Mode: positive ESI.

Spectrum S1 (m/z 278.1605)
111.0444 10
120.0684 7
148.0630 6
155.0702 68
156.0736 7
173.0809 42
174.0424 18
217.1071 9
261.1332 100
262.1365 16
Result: Best ion formula, uncertain: C12H24NO6+. Confidence 0.75. Retention 2.8 min.
Peak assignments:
  261.1332 C12H21O6+ (NH3 lost)
  217.1071 C10H17O5+ (C2H7NO lost)
  111.0444 C6H7O2+ (C6H17NO4 lost)
Structure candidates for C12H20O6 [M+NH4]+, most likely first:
  1,4,7,10-tetraoxacyclohexadecane-11,16-dione, O=C1CCCCC(=O)OCCOCCOCCO1 0.27
  1,4,7,10,13,16-hexaoxacyclooctadeca-11,17-diene, C1=COCCOCCOCCOC=COCCO1 0.04
  something else 0.69

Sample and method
Species: Homo sapiens
Instrument: Q Exactive
Study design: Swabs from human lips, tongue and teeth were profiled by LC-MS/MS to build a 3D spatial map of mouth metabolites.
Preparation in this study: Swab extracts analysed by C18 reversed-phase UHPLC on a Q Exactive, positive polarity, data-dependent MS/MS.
Material: mouth swab
Method: C18 RP-UHPLC, Q Exactive, positive mode
Data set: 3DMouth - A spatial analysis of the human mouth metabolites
